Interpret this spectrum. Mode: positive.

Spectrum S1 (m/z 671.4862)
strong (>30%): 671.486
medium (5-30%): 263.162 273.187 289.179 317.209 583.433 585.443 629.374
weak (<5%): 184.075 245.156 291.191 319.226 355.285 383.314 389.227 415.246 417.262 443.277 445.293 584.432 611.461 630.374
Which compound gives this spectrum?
No annotation. Eluted at 667 s.

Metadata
Source given for the study: food metagenome
Instrument: maXis
Preparation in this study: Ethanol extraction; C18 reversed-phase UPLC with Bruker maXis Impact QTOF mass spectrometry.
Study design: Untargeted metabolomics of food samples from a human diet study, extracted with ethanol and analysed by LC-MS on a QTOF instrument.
Extract: ethanol
Method: C18 RP-UPLC, Bruker maXis Impact QTOF
Material: food
Study: ONR - Human Diet - QTOF
